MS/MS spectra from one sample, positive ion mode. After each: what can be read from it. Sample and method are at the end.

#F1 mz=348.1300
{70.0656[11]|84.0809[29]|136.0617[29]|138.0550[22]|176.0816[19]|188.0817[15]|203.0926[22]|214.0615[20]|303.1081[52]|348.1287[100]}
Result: Tentative formulas, best first: C15H18N5O5+ (91% of fragment height). Mass differences fit CH3NO to 303.1081. By mass alone: 138.0550 C7H8NO2+, 136.0617 C5H6N5+, 84.0809 C5H10N+, 70.0656 C4H8N+. Possible markers: 136.0617 (protonated adenine), 84.0809 (lysine or pipecolate immonium), 70.0656 (proline immonium). tR 0.5 min.

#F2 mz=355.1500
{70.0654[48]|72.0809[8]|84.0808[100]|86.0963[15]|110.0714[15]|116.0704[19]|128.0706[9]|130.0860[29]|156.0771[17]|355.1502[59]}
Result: Tentative composition C16H23N2O7+. Another ion of the same compound would help confirm this. Confidence 0.70. tR 0.5 min.
Peak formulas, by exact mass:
- 70.0654 C4H8N+
- 72.0809 C4H10N+
- 84.0808 C5H10N+
- 86.0963 C5H12N+
- 116.0704 C5H10NO2+
- 128.0706 C6H10NO2+
- 130.0860 C6H12NO2+
- 355.1502 precursor

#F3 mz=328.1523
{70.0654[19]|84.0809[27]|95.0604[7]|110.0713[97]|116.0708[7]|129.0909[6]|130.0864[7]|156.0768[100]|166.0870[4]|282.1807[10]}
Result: By mass alone: 156.0768 C6H10N3O2+, 130.0864 C6H12NO2+, 129.0909 C7H13O2+, 116.0708 C5H10NO2+, 110.0713 C5H8N3+, 95.0604 C5H7N2+, 84.0809 C5H10N+, 70.0654 C4H8N+. Possible markers: 110.0713 (histidine immonium), 84.0809 (lysine or pipecolate immonium), 70.0654 (proline immonium). tR 0.5 min.

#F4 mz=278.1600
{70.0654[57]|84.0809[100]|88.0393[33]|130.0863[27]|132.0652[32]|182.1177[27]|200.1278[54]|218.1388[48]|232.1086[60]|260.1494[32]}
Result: Mass differences fit H2O to 260.1494, C2H4O2 to 218.1388. By mass alone: 132.0652 C5H10NO3+, 130.0863 C6H12NO2+, 88.0393 C3H6NO2+, 84.0809 C5H10N+, 70.0654 C4H8N+. Possible markers: 84.0809 (lysine or pipecolate immonium), 70.0654 (proline immonium). tR 0.5 min.

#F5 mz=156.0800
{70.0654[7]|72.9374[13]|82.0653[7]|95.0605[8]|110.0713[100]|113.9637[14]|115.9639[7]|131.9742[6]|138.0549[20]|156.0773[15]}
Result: By mass alone: 82.0653 C5H8N+. tR 0.5 min.

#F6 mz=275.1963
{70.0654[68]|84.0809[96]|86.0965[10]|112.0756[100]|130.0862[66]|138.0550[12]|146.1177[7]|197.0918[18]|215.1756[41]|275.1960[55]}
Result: Ion C13H27N2O4+, likely [M+H]+ of C13H26N2O4; structure open. Likely class: Carboxylic acids and derivatives. Confidence 0.86. tR 0.5 min.
Peak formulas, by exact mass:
- 70.0654 C4H8N+
- 84.0809 C5H10N+
- 86.0965 C5H12N+
- 112.0756 C6H10NO+
- 130.0862 C6H12NO2+
- 138.0550 C7H8NO2+
- 146.1177 C7H16NO2+
- 215.1756 C11H23N2O2+
- 275.1960 precursor

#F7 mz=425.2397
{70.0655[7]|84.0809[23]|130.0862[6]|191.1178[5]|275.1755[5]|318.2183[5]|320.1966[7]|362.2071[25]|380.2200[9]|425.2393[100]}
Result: Ion C20H33N4O6+, likely [M+H]+ of C20H32N4O6; structure open. Likely class: Carboxylic acids and derivatives. Confidence 0.71. tR 0.5 min.
Peak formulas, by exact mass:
- 70.0655 C4H8N+
- 84.0809 C5H10N+
- 130.0862 C6H12NO2+
- 191.1178 C11H15N2O+
- 275.1755 C16H23N2O2+
- 318.2183 C18H28N3O2+
- 320.1966 C17H26N3O3+
- 362.2071 C19H28N3O4+
- 425.2393 precursor

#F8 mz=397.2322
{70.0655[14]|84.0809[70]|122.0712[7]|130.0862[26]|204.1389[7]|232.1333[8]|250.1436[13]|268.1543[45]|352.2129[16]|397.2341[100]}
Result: Tentative formulas, best first: C20H33N2O6+ (81% of fragment height); C19H30N6NaO2+ (82% of fragment height). By mass alone: 130.0862 C6H12NO2+, 122.0712 C6H8N3+, 84.0809 C5H10N+, 70.0655 C4H8N+. Possible markers: 84.0809 (lysine or pipecolate immonium), 70.0655 (proline immonium). tR 0.5 min.

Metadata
Species: Mus musculus
MS platform: Q Exactive
This injection: material: stool; treatment: MV; time: post stress; latitude and longitude as deposited: 42.06 N, 87.67 W; extract: methanol-water (1:1); method: C18 reverse phase, positive mode, Q Exactive; strain: C57BL/6N; sleep: sleep deprivation
Data set: ONR Primary - Stool
